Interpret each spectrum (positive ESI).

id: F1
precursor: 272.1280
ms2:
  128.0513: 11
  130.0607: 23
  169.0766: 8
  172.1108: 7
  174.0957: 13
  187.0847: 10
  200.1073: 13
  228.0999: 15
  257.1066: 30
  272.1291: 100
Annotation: Likely formula C16H17NO3 ([M+H]+, ion C16H18NO3+). Retention 318 s.

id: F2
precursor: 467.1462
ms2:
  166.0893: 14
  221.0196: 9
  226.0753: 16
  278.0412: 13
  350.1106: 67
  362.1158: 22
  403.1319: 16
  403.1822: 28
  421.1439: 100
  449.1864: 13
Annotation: Precursor loses CH2O2 to 421.1439, CH2O2 + H2O to 403.1319. Tentative formulas, best first: C25H27N2O3S2+ (score 0.15, explains 89%). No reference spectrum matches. Retention 318 s.

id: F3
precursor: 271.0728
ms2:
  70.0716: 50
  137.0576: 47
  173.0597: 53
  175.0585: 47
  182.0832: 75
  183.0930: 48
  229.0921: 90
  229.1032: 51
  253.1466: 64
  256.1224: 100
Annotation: No formula scored well. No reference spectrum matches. Retention 319 s.

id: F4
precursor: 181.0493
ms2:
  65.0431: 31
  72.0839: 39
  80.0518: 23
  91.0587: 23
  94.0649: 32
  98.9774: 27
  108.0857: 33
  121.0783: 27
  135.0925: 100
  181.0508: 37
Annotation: No formula scored well. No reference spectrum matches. Retention 320 s.

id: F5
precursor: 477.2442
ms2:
  70.0683: 15
  110.0701: 19
  156.0779: 47  # C6H10N3O2+
  235.1203: 67  # C11H15N4O2+
  245.1532: 12  # C16H21O2+
  253.1299: 55  # C11H17N4O3+
  267.1382: 19  # C18H19O2+
  380.1624: 23  # C21H22N3O4+ (loss of CH11N3O2)
  431.2586: 11
  477.2480: 100  # C22H33N6O6+ precursor
Annotation: Tentative composition C22H33N6O6+. Retention 323 s.
Candidates for C22H32N6O6 [M+H]+, with the chance of each: CCC(C)C(NC(=O)C1CCC(=O)N1)C(=O)N1CCCC1C(=O)NC(Cc1cnc[nH]1)C(=O)O (in silico) (0.11); other (0.89)

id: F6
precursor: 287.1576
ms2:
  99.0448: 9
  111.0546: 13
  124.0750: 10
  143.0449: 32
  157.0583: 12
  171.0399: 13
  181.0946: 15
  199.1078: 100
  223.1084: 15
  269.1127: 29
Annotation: No formula scored well. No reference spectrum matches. Retention 323 s.

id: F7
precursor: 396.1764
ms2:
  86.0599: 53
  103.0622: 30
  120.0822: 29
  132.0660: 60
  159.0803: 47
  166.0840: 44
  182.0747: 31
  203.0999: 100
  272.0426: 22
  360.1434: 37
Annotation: Fragments with one fitting formula: 132.0660 C5H10NO3+, 86.0599 C4H8NO+. No formula scored well. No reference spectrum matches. Retention 326 s.

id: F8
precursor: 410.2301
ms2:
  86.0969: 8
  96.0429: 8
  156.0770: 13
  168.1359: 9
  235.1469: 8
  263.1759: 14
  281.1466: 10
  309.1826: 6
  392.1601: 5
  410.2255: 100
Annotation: Fragments with one fitting formula: 86.0969 C5H12N+. Commonly read as 86.0969 (leucine or isoleucine immonium), though other structures fit. No formula scored well. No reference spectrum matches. Retention 328 s.

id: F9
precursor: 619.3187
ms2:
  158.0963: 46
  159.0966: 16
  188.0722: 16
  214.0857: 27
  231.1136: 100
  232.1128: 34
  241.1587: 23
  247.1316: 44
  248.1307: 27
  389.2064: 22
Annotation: Fragments with one fitting formula: 158.0963 C11H12N+. Tentative formulas, best first: C30H48N2NaO10+ (score 0.12, explains 89%). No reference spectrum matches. Retention 330 s.

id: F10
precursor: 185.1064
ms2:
  115.0562: 39
  139.0542: 23  # C11H7+ (loss of CH6N2)
  143.0751: 35
  144.0802: 39  # C10H10N+ (loss of C2H3N)
  156.0812: 37  # C11H10N+ (loss of CH3N)
  166.0649: 24
  167.0704: 100
  168.0811: 90  # C12H10N+ (loss of NH3)
  169.0769: 48  # C11H9N2+ (loss of CH4)
  185.1044: 38
Annotation: Composition C12H13N2+; not identified further. Retention 331 s.

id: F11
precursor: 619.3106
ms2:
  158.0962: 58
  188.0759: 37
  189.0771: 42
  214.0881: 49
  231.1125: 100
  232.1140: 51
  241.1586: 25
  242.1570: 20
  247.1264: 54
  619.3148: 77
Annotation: Fragments with one fitting formula: 158.0962 C11H12N+. No formula scored well. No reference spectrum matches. Retention 332 s.

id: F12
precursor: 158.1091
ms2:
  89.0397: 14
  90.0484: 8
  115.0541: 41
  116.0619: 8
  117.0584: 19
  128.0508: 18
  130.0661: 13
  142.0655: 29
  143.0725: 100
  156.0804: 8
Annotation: Fragments with one fitting formula: 115.0541 C9H7+, 89.0397 C7H5+. No formula scored well. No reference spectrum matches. Retention 333 s.

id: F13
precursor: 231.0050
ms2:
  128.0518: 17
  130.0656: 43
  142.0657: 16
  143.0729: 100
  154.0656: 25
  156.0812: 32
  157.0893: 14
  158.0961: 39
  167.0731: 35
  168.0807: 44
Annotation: No formula scored well. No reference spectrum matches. Retention 333 s.

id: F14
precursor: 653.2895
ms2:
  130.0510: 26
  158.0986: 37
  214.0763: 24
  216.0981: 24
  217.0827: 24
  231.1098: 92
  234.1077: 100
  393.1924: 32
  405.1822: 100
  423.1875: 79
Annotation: Fragments with one fitting formula: 130.0510 C5H8NO3+. No formula scored well. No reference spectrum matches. Retention 334 s.

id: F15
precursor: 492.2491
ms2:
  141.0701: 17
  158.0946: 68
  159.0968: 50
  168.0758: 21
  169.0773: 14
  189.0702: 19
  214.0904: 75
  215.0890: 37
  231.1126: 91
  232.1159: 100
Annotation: Fragments with one fitting formula: 141.0701 C11H9+. No formula scored well. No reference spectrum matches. Retention 335 s.

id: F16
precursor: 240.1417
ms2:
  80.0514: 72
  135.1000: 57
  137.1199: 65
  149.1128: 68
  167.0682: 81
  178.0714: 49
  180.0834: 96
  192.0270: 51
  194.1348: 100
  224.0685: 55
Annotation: No formula scored well. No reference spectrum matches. Retention 335 s.

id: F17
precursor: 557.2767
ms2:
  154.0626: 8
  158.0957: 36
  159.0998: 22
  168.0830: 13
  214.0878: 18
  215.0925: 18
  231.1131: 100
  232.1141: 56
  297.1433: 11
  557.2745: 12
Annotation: No formula scored well. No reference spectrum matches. Retention 336 s.

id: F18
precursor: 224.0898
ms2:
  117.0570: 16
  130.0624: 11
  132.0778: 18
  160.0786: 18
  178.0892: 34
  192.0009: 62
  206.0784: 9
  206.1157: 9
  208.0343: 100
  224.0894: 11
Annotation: Tentative composition C11H14NO4+. The call may need more than this one scan. Some main peaks are unassigned, so the spectrum may be mixed. Retention 336 s.

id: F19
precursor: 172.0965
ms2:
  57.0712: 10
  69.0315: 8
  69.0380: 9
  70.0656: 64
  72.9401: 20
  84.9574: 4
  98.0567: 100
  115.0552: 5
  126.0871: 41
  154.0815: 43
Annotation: Likely formula C8H13NO3 ([M+H]+, ion C8H14NO3+). Some main peaks are unassigned, so the spectrum may be mixed. Retention 337 s.

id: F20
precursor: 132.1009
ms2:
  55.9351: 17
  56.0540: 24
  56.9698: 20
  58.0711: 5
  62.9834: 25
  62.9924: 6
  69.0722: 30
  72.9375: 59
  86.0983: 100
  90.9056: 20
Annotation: Tentative composition C6H14NO2+. The call may need more than this one scan. Some main peaks are unassigned, so the spectrum may be mixed. Retention 338 s.

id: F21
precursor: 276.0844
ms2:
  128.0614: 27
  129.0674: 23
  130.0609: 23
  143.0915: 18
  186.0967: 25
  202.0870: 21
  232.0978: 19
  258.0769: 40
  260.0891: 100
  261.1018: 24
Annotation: No formula scored well. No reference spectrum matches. Retention 339 s.

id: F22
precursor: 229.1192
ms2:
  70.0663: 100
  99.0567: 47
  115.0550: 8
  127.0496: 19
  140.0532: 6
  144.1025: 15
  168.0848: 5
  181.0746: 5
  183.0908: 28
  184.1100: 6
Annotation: Fragments with one fitting formula: 144.1025 C7H14NO2+, 70.0663 C4H8N+. Commonly read as 70.0663 (proline immonium), though other structures fit. No formula scored well. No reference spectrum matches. Retention 340 s.

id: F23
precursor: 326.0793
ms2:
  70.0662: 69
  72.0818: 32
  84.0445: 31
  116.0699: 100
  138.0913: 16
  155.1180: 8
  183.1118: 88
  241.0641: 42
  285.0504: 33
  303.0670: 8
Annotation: Fragments with one fitting formula: 116.0699 C5H10NO2+, 84.0445 C4H6NO+, 72.0818 C4H10N+, 70.0662 C4H8N+. Commonly read as 84.0445 (glutamate or glutamine fragment), 70.0662 (proline immonium), though other structures fit. No formula scored well. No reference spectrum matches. Retention 341 s.

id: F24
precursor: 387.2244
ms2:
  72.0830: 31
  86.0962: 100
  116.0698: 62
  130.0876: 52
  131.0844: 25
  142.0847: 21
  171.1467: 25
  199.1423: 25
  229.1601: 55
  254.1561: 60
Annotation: Fragments with one fitting formula: 116.0698 C5H10NO2+, 86.0962 C5H12N+. Commonly read as 86.0962 (leucine or isoleucine immonium), though other structures fit. No formula scored well. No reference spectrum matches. Retention 345 s.

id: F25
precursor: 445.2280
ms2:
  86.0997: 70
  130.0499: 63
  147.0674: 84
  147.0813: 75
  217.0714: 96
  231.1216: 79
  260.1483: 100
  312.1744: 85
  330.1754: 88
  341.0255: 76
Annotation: Fragments with one fitting formula: 130.0499 C5H8NO3+. No formula scored well. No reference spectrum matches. Retention 345 s.

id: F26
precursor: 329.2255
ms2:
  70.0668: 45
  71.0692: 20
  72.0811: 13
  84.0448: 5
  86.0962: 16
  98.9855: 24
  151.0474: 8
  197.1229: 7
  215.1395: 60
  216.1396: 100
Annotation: [M+H]+ of C16H29N3O4; a weak lead is CCC(C)C(NC(=O)C1CCCN1C(=O)C(N)C(C)C)C(=O)O or something close to it. The selected precursor is its M+1 isotope peak. Retention 350 s.

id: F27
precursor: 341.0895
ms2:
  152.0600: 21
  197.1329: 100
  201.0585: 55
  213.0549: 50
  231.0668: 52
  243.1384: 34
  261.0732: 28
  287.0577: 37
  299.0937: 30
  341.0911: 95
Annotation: Precursor loses 3 H2O to 287.0577. No formula scored well. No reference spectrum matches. Retention 351 s.

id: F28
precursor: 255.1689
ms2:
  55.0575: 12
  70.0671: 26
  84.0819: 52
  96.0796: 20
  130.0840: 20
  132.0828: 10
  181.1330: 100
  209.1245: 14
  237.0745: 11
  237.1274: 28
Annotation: Fragments with one fitting formula: 84.0819 C5H10N+. Commonly read as 84.0819 (lysine or pipecolate immonium), though other structures fit. Tentative formulas, best first: C13H23N2O3+ (score 0.36, explains 33%). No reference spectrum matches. Retention 352 s.

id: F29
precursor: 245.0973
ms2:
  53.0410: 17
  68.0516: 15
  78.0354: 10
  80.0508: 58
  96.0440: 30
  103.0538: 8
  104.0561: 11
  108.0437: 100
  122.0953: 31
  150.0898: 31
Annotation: Fragments with one fitting formula: 103.0538 C8H7+. No formula scored well. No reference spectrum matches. Retention 355 s.

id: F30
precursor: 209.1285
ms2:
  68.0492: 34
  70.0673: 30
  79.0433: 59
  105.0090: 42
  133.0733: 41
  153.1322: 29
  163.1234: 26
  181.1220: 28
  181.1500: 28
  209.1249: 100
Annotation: Precursor loses CH2O2 to 163.1234. Fragments with one fitting formula: 68.0492 C4H6N+. No formula scored well. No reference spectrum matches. Retention 356 s.

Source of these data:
Source given for the study: vinegar
Instrument: Agilent 5977B,  TripleTOF5600
Material: commercial vinegar
Title: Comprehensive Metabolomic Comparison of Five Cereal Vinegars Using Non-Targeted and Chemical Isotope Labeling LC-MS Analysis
Keywords: GC-MS, LC-MS
